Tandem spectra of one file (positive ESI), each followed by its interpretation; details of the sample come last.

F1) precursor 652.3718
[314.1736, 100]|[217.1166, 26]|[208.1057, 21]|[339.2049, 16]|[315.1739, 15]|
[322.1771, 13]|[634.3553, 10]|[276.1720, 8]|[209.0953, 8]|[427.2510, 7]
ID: Ion C30H50N7O9+, likely [M+H]+ of C30H49N7O9; structure open. Class: Polypeptides. Confidence 0.90. Elutes at 127 s.
Peak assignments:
  634.3553 C30H48N7O8+
  209.0953 C15H13O+
Candidates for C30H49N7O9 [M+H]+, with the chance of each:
  CC(C)CC(NC(=O)C1CCCN1C(=O)C(N)CCC(N)=O)C(=O)N1CCCC1C(=O)N1CCCC1C(=O)NC(C(=O)O)C(C)O (in silico) (13%)
  none of these (87%)

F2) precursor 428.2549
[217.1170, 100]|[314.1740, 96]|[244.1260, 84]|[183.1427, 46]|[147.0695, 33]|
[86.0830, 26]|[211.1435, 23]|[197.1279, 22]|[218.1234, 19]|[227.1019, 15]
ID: Ion C19H34N5O6+, likely [M+H]+ of C19H33N5O6; structure open. Class: Polypeptides. This scan alone may not settle the call. Confidence 0.84. Elutes at 117 s.
Peak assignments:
  244.1260 C5H18N5O6+
  227.1019 C10H15N2O4+
  218.1234 C7H16N5O3+
  217.1170 C9H17N2O4+
  211.1435 C11H19N2O2+
  197.1279 C10H17N2O2+
Candidates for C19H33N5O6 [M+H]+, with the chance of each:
  CCC(C)C(NC(=O)C(C)N)C(=O)N1CCCC1C(=O)NC(CCC(N)=O)C(=O)O (in silico) (11%)
  CC(C)CC(NC(=O)C(C)N)C(=O)N1CCCC1C(=O)NC(CCC(N)=O)C(=O)O (in silico) (7%)
  none of these (82%)

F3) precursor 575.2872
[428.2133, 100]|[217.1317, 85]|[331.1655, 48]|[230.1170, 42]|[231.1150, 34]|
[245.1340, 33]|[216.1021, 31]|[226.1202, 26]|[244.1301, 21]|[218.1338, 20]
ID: [M+H]+ of C27H38N6O8; a weak lead is NC(=O)CCC(NC(=O)C1CCCN1C(=O)C1CCCN1C(=O)C(N)Cc1ccccc1)C(=O)NC(CO)C(=O)O or something close to it. Class: Polypeptides. This scan alone may not settle the call. Confidence 0.63. Elutes at 127 s.
Peak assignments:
  244.1301 C10H18N3O4+
  230.1170 C14H16NO2+
  216.1021 C13H14NO2+
Candidates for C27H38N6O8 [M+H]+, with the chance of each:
  NC(=O)CCC(NC(=O)C1CCCN1C(=O)C1CCCN1C(=O)C(N)Cc1ccccc1)C(=O)NC(CO)C(=O)O (63%)
  none of these (37%)

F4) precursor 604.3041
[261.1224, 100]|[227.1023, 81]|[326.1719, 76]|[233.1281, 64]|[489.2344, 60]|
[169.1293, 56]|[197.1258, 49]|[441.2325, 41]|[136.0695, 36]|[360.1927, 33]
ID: Likely beta-casochemotide-1, CC(C)C(NC(=O)C1CCCN1C(=O)C(N)Cc1ccc(O)cc1)C(=O)NC(CCC(=O)O)C(=O)N1CCCC1C(=O)O or a close isomer (C29H41N5O9, [M+H]+). Class: Polypeptides. Confidence 0.73. Elutes at 137 s.
Peak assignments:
  489.2344 C24H33N4O7+
  233.1281 C13H17N2O2+
  227.1023 C10H15N2O4+
  197.1258 C5H17N4O4+
Candidates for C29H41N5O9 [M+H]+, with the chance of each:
  beta-casochemotide-1, CC(C)C(NC(=O)C1CCCN1C(=O)C(N)Cc1ccc(O)cc1)C(=O)NC(CCC(=O)O)C(=O)N1CCCC1C(=O)O (73%)
  none of these (27%)

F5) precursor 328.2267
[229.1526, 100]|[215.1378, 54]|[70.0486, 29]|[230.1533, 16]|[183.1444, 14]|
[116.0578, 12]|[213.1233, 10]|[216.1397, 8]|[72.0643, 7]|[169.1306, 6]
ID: Best ion formula, uncertain: C16H30N3O4+. This scan alone may not settle the call. Confidence 0.85. Elutes at 133 s.
Peak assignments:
  229.1526 C11H21N2O3+
  215.1378 C10H19N2O3+
  213.1233 C10H17N2O3+
Candidates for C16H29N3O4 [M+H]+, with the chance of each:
  Ile-Pro-Val, CCC(C)C(N)C(=O)N1CCCC1C(=O)NC(C(=O)O)C(C)C (14%)
  CCC(C)C(NC(=O)C1CCCN1C(=O)C(N)C(C)C)C(=O)O (8%)
  Diprotin B, CC(C)CC(NC(=O)C1CCCN1C(=O)C(N)C(C)C)C(=O)O (4%)
  Leu-Pro-Val, CC(C)CC(N)C(=O)N1CCCC1C(=O)NC(C(=O)O)C(C)C (4%)
  none of these (70%)

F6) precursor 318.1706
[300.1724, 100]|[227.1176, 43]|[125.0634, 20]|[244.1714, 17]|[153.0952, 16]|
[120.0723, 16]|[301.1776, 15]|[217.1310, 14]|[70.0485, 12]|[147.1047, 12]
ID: Best ion formula, uncertain: C18H24NO4+. This scan alone may not settle the call. Much of the strong signal is not assigned to this ion. Elutes at 124 s.

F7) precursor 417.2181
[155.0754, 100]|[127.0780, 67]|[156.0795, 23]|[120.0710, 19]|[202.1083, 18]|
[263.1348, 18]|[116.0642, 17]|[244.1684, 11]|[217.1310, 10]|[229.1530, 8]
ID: Best ion formula, uncertain: C21H29N4O5+. This scan alone may not settle the call. Much of the strong signal is not assigned to this ion. Elutes at 146 s.

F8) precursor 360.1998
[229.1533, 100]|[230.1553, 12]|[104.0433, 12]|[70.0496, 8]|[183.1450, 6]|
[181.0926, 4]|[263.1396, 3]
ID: Best ion formula, uncertain: C16H30N3O4S+. This scan alone may not settle the call. Confidence 0.62. Elutes at 139 s.
Peak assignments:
  229.1533 C11H21N2O3+
Candidates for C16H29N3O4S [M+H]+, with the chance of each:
  Met-Pro-Ile, CCC(C)C(NC(=O)C1CCCN1C(=O)C(N)CCSC)C(=O)O (20%)
  CSCCC(N)C(=O)N1CCC(C(=O)NC(C(=O)O)C(C)C)CC1 (7%)
  Met-Pro-Leu, CSCCC(N)C(=O)N1CCCC1C(=O)NC(CC(C)C)C(=O)O (4%)
  none of these (69%)

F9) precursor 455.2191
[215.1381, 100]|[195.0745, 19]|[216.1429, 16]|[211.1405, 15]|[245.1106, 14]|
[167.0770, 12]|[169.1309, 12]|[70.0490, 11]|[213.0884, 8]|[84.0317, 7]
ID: Ion C20H31N4O8+, likely [M+H]+ of C20H30N4O8; structure open. This scan alone may not settle the call. Confidence 0.71. Elutes at 127 s.
Peak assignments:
  215.1381 C10H19N2O3+
  213.0884 C9H13N2O4+
  211.1405 C6H19N4O4+
Candidates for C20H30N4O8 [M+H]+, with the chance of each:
  CC(C)C(NC(=O)C1CCCN1C(=O)C(CCC(=O)O)NC(=O)C1CCC(=O)N1)C(=O)O (in silico) (14%)
  none of these (86%)

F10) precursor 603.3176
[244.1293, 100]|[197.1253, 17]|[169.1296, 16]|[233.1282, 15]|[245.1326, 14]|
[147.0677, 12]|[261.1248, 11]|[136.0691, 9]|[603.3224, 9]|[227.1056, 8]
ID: [M+H]+ of C29H42N6O8; a weak lead is CC(C)C(N)C(=O)N1CCCC1C(=O)NC(Cc1ccc(O)cc1)C(=O)N1CCCC1C(=O)NC(CCC(N)=O)C(=O)O or something close to it. Class: Polypeptides. This scan alone may not settle the call. Confidence 0.55. Elutes at 123 s.
Peak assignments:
  244.1293 C10H18N3O4+
  233.1282 C13H17N2O2+
  197.1253 C5H17N4O4+
Candidates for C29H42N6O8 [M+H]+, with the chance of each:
  CC(C)C(N)C(=O)N1CCCC1C(=O)NC(Cc1ccc(O)cc1)C(=O)N1CCCC1C(=O)NC(CCC(N)=O)C(=O)O (55%)
  none of these (45%)

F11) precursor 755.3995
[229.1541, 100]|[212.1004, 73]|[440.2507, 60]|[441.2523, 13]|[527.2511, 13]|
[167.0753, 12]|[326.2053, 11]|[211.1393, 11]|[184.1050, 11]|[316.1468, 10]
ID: Ion C33H55N8O12+, likely [M+H]+ of C33H54N8O12; structure open. Confidence 0.89. Elutes at 152 s.

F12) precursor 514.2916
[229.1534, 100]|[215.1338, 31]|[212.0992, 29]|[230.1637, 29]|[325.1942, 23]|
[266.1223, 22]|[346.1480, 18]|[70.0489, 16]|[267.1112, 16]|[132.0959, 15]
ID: Ion C23H40N5O8+, likely [M+H]+ of C23H39N5O8; structure open. This scan alone may not settle the call. Confidence 0.86. Elutes at 148 s.
Peak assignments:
  346.1480 C15H24NO8+
  229.1534 C11H21N2O3+

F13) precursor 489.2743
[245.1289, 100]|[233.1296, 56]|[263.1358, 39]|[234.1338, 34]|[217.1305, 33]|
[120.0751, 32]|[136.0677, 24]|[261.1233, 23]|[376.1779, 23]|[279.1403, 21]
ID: [M+H]+ of C25H36N4O6; a weak lead is CC(C)CC(N)C(=O)N1CCCC1C(=O)NC(Cc1ccc(O)cc1)C(=O)N1CCCC1C(=O)O or something close to it. Class: Polypeptides. This scan alone may not settle the call. Confidence 0.52. Elutes at 152 s.
Peak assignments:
  279.1403 C19H19O2+
  261.1233 C14H17N2O3+
  245.1289 C14H17N2O2+
  234.1338 C10H20NO5+
  233.1296 C13H17N2O2+
  217.1305 C8H17N4O3+
  120.0751 C3H10N3O2+
Candidates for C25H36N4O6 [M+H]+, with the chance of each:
  CC(C)CC(N)C(=O)N1CCCC1C(=O)NC(Cc1ccc(O)cc1)C(=O)N1CCCC1C(=O)O (27%)
  CCC(C)C(N)C(=O)N1CCCC1C(=O)NC(Cc1ccc(O)cc1)C(=O)N1CCCC1C(=O)O (in silico) (4%)
  none of these (69%)

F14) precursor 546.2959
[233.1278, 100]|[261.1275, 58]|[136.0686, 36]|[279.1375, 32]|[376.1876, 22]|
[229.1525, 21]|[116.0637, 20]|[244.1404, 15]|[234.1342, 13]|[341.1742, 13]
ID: [M+H]+ of C27H39N5O7; a weak lead is CC(N)C(=O)NC(C(=O)N1CCCC1C(=O)NC(Cc1ccc(O)cc1)C(=O)N1CCCC1C(=O)O)C(C)C or something close to it. Class: Polypeptides. This scan alone may not settle the call. Confidence 0.56. Elutes at 144 s.
Peak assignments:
  279.1375 C19H19O2+
  261.1275 C19H17O+
  244.1404 C9H18N5O3+
  233.1278 C13H17N2O2+
  229.1525 C11H21N2O3+
Candidates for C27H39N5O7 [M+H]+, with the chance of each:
  CC(N)C(=O)NC(C(=O)N1CCCC1C(=O)NC(Cc1ccc(O)cc1)C(=O)N1CCCC1C(=O)O)C(C)C (56%)
  none of these (44%)

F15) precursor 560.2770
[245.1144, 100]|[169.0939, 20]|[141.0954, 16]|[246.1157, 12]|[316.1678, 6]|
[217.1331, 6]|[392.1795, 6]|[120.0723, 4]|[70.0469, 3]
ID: Likely CC(N)C(=O)N1CCCC1C(=O)NC(Cc1ccccc1)C(=O)N1CCCC1C(=O)NC(CCC(=O)O)C(=O)O or a close isomer (C27H37N5O8, [M+H]+). Confidence 0.75. Elutes at 143 s.
Peak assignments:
  217.1331 C13H17N2O+
Candidates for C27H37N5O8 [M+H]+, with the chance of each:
  CC(N)C(=O)N1CCCC1C(=O)NC(Cc1ccccc1)C(=O)N1CCCC1C(=O)NC(CCC(=O)O)C(=O)O (75%)
  none of these (25%)

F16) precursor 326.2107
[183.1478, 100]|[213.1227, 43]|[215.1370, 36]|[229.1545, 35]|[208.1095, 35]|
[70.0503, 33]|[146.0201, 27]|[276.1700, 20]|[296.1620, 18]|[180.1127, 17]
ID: Ion C16H28N3O4+, likely [M+H]+ of C16H27N3O4; structure open. This scan alone may not settle the call. Confidence 0.72. Elutes at 129 s.
Peak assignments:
  296.1620 C14H22N3O4+
  276.1700 C15H22N3O2+
  229.1545 C11H21N2O3+
  215.1370 C10H19N2O3+
  213.1227 C10H17N2O3+
  183.1478 C10H19N2O+
  180.1127 C9H14N3O+
  146.0201 C3H4N3O4+
Candidates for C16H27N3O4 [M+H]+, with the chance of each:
  Pro-Ile-Pro, CCC(C)C(NC(=O)C1CCCN1)C(=O)N1CCCC1C(=O)O (15%)
  Pro-Leu-Pro, CC(C)CC(NC(=O)C1CCCN1)C(=O)N1CCCC1C(=O)O (13%)
  Pro-Pro-Ile, CCC(C)C(NC(=O)C1CCCN1C(=O)C1CCCN1)C(=O)O (3%)
  none of these (69%)

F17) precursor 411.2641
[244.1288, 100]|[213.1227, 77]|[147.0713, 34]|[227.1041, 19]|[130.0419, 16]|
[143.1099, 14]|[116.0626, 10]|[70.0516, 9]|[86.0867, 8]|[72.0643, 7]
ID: Likely CC(C)C(N)C(=O)NC(C(=O)N1CCCC1C(=O)N1CCCC1C(=O)O)C(C)C or a close isomer (C20H34N4O5, [M+H]+). Class: Polypeptides. Confidence 0.70. Elutes at 117 s.
Peak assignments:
  244.1288 C10H18N3O4+
  227.1041 C10H15N2O4+
  213.1227 C10H17N2O3+
Candidates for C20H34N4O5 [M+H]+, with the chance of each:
  CC(C)C(N)C(=O)NC(C(=O)N1CCCC1C(=O)N1CCCC1C(=O)O)C(C)C (70%)
  none of these (30%)

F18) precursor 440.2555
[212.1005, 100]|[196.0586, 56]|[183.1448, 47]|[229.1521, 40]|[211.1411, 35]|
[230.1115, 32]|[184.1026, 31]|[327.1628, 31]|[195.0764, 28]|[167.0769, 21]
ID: Ion C20H34N5O6+, likely [M+H]+ of C20H33N5O6; structure open. This scan alone may not settle the call. Confidence 0.76. Elutes at 125 s.
Peak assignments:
  327.1628 C14H23N4O5+
  229.1521 C11H21N2O3+
  211.1411 C6H19N4O4+
  195.0764 C9H11N2O3+

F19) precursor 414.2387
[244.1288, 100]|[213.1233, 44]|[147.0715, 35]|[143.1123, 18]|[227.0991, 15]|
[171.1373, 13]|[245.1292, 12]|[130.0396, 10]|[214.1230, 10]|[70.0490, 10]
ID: Ion C18H32N5O6+, likely [M+H]+ of C18H31N5O6; structure open. This scan alone may not settle the call. Confidence 0.72. Elutes at 115 s.
Peak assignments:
  244.1288 C10H18N3O4+
  227.0991 C5H15N4O6+
  214.1230 C14H16NO+
  213.1233 C10H17N2O3+
  171.1373 C10H19O2+
  130.0396 C7H4N3+

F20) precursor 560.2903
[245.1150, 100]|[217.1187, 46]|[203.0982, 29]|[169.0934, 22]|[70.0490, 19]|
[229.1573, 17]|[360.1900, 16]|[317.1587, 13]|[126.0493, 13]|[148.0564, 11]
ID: Ion C24H42N5O10+, likely [M+H]+ of C24H41N5O10; structure open. Class: Polypeptides. This scan alone may not settle the call. Confidence 0.92. Elutes at 133 s.
Peak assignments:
  217.1187 C9H17N2O4+
Candidates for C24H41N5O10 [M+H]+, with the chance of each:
  CCC(C)C(NC(=O)C(CCC(=O)O)NC(=O)C(N)C(C)O)C(=O)N1CCCC1C(=O)NC(C(=O)O)C(C)O (in silico) (11%)
  CC(C)CC(NC(=O)C(CCC(=O)O)NC(=O)C(N)C(C)O)C(=O)N1CCCC1C(=O)NC(C(=O)O)C(C)O (in silico) (7%)
  none of these (82%)

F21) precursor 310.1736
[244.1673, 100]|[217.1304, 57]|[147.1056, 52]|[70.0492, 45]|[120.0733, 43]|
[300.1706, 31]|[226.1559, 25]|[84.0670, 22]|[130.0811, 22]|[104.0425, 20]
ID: Best ion formula, uncertain: C19H21FN3+. This scan alone may not settle the call. Much of the strong signal is not assigned to this ion. Elutes at 143 s.

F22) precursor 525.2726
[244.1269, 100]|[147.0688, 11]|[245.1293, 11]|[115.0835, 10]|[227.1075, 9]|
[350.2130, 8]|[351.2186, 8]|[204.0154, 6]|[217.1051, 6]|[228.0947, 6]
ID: Best ion formula, uncertain: C23H37N6O8+. This scan alone may not settle the call. Confidence 0.64. Elutes at 135 s.

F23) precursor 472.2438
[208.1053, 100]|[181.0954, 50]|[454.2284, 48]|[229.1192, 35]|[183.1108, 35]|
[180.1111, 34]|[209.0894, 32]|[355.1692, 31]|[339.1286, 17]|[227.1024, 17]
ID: Ion C20H34N5O8+, likely [M+H]+ of C20H33N5O8; structure open. This scan alone may not settle the call. Confidence 0.82. Elutes at 115 s.
Peak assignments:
  454.2284 C20H32N5O7+
  339.1286 C14H19N4O6+
  229.1192 C10H17N2O4+
  227.1024 C10H15N2O4+

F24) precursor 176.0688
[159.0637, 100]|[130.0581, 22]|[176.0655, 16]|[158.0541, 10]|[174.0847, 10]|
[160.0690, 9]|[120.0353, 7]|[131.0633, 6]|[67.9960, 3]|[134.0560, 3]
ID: Best ion formula, uncertain: C5H10N3O4+. Confidence 0.65. Elutes at 139 s.
Peak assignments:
  176.0655 precursor
  158.0541 C5H8N3O3+

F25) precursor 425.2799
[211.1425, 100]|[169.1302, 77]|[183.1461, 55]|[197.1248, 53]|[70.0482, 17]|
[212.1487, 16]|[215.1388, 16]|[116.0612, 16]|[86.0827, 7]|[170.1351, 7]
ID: Ion C21H37N4O5+, likely [M+H]+ of C21H36N4O5; structure open. This scan alone may not settle the call. Confidence 0.87. Elutes at 148 s.
Peak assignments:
  215.1388 C10H19N2O3+
  197.1248 C5H17N4O4+
Candidates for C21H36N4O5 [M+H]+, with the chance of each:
  CC(C)CC(N)C(=O)N1CCCC1C(=O)NC(C(=O)N1CCCC1C(=O)O)C(C)C (in silico) (12%)
  CCC(C)C(N)C(=O)N1CCCC1C(=O)NC(C(=O)N1CCCC1C(=O)O)C(C)C (in silico) (4%)
  none of these (84%)

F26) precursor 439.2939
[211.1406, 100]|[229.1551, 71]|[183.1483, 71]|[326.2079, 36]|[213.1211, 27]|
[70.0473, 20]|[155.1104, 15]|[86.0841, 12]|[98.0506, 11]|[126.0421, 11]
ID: Ion C22H39N4O5+, likely [M+H]+ of C22H38N4O5; structure open. Class: Polypeptides. This scan alone may not settle the call. Confidence 0.88. Elutes at 142 s.
Peak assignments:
  229.1551 C11H21N2O3+
  211.1406 C6H19N4O4+
  183.1483 C10H19N2O+
Candidates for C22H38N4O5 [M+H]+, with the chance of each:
  CCC(C)C(N)C(=O)N1CCCC1C(=O)NC(CC(C)C)C(=O)N1CCCC1C(=O)O (in silico) (6%)
  CC(C)CC(N)C(=O)N1CCCC1C(=O)NC(CC(C)C)C(=O)N1CCCC1C(=O)O (in silico) (5%)
  CCC(C)C(NC(=O)C1CCCN1C(=O)C(N)CC(C)C)C(=O)N1CCCC1C(=O)O (in silico) (3%)
  none of these (86%)

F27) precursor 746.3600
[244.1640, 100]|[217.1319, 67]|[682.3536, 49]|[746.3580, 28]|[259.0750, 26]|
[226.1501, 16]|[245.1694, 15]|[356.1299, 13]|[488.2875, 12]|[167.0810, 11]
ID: Ion C35H52N7O9S+, likely [M+H]+ of C35H51N7O9S; structure open. This scan alone may not settle the call. Confidence 0.74. Elutes at 140 s.
Peak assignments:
  746.3580 precursor
  244.1640 C11H22N3O3+
  226.1501 C6H20N5O4+
  167.0810 C8H11N2O2+
Candidates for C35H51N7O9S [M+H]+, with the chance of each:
  CS(=O)CCC(NC(=O)C1CCC(=O)N1)C(=O)N1CCCC1C(=O)NC(Cc1ccccc1)C(=O)N1CCCC1C(=O)NC(CCCCN)C(=O)O (in silico) (14%)
  none of these (86%)

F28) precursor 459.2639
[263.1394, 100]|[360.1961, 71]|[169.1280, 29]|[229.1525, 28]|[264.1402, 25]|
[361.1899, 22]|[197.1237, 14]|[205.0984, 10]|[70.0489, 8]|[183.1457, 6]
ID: Ion C24H35N4O5+, likely [M+H]+ of C24H34N4O5; structure open. This scan alone may not settle the call. Confidence 0.71. Elutes at 148 s.
Peak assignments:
  263.1394 C14H19N2O3+
  229.1525 C11H21N2O3+
  205.0984 C11H13N2O2+
  197.1237 C5H17N4O4+
Candidates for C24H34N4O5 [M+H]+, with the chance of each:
  CC(C)C(N)C(=O)N1CCCC1C(=O)N1CCCC1C(=O)NC(Cc1ccccc1)C(=O)O (in silico) (8%)
  CC(C)C(NC(=O)C1CCCN1)C(=O)N1CCCC1C(=O)NC(Cc1ccccc1)C(=O)O (in silico) (3%)
  none of these (89%)

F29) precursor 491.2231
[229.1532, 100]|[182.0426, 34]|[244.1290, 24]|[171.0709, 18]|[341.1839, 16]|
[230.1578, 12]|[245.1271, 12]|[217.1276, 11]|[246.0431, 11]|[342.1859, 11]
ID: Best ion formula, uncertain: C20H35N4O8S+. Confidence 0.64. Elutes at 121 s.
Peak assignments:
  246.0431 C9H12NO5S+
  244.1290 C10H18N3O4+
  229.1532 C11H21N2O3+

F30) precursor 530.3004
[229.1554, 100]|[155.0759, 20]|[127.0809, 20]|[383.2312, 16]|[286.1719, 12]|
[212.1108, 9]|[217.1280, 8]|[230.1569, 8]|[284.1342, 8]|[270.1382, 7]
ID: [M+H]+ of C27H39N5O6; a weak lead is CCC(C)C(NC(=O)C1CCCN1C(=O)CNC(=O)C1CCCN1C(=O)C(N)Cc1ccccc1)C(=O)O or something close to it. Class: Polypeptides. This scan alone may not settle the call. Confidence 0.52. Elutes at 152 s.
Peak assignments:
  286.1719 C8H24N5O6+
  284.1342 C11H18N5O4+
  270.1382 C7H20N5O6+
  229.1554 C11H21N2O3+
  217.1280 C8H17N4O3+
Candidates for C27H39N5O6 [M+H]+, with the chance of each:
  CCC(C)C(NC(=O)C1CCCN1C(=O)CNC(=O)C1CCCN1C(=O)C(N)Cc1ccccc1)C(=O)O (29%)
  CC(C)CC(NC(=O)C1CCCN1C(=O)CNC(=O)C1CCCN1C(=O)C(N)Cc1ccccc1)C(=O)O (in silico) (7%)
  CCC(C)C(NC(=O)C1CCCN1C(=O)C(Cc1ccccc1)NC(=O)C1CCCN1C(=O)CN)C(=O)O (3%)
  none of these (61%)

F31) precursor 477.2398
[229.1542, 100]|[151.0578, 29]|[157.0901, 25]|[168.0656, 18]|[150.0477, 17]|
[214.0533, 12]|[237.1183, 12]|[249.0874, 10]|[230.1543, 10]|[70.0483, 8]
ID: Ion C20H37N4O7S+, likely [M+H]+ of C20H36N4O7S; structure open. This scan alone may not settle the call. Confidence 0.83. Elutes at 123 s.
Peak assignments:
  230.1543 C15H20NO+
  229.1542 C11H21N2O3+
  214.0533 C9H12NO3S+
  168.0656 C8H10NO3+
  151.0578 C9H11S+
Candidates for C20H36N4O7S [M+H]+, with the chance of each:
  CCC(C)C(NC(=O)C1CCCN1C(=O)C(CCS(C)=O)NC(=O)C(N)C(C)O)C(=O)O (in silico) (7%)
  CC(C)CC(NC(=O)C1CCCN1C(=O)C(CCS(C)=O)NC(=O)C(N)C(C)O)C(=O)O (in silico) (3%)
  none of these (90%)

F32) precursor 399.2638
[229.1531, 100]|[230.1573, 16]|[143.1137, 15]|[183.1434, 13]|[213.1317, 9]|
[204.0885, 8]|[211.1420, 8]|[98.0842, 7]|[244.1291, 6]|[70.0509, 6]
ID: Ion C19H35N4O5+, likely [M+H]+ of C19H34N4O5; structure open. This scan alone may not settle the call. Confidence 0.72. Elutes at 140 s.
Peak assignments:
  244.1291 C10H18N3O4+
  229.1531 C11H21N2O3+
  204.0885 C8H14NO5+
Candidates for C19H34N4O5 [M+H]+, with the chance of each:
  CCC(C)C(NC(=O)C1CCCN1C(=O)C(NC(=O)C(C)N)C(C)C)C(=O)O (16%)
  none of these (84%)

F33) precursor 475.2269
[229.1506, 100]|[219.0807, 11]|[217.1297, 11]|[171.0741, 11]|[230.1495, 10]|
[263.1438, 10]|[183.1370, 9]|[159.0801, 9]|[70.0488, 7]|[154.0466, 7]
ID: Ion C20H35N4O7S+, likely [M+H]+ of C20H34N4O7S; structure open. This scan alone may not settle the call. Confidence 0.92. Elutes at 150 s.
Peak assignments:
  230.1495 C10H20N3O3+
  229.1506 C10H21N4S+
  217.1297 C8H17N4O3+
  183.1370 C11H19O2+
  159.0801 C11H11O+
Candidates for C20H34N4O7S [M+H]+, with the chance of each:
  CCC(C)C(NC(=O)C1CCCN1C(=O)C(CCSC)NC(=O)C(N)CC(=O)O)C(=O)O (in silico) (8%)
  CSCCC(NC(=O)C(N)CC(=O)O)C(=O)N1CCCC1C(=O)NC(CC(C)C)C(=O)O (in silico) (3%)
  none of these (89%)

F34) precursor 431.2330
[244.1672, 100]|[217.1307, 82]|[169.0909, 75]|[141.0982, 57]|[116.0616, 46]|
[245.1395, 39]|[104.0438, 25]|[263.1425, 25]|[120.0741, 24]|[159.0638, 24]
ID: Best ion formula, uncertain: C22H31N4O5+. This scan alone may not settle the call. Confidence 0.58. Elutes at 146 s.
Peak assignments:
  263.1425 C19H19O+
  217.1307 C8H17N4O3+
Candidates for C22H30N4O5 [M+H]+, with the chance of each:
  CC(N)C(=O)N1CCCC1C(=O)NC(Cc1ccccc1)C(=O)N1CCCC1C(=O)O (in silico) (12%)
  none of these (88%)

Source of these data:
Organism or sample type: Pseudomonas aeruginosa
Instrument: microTOF LC
This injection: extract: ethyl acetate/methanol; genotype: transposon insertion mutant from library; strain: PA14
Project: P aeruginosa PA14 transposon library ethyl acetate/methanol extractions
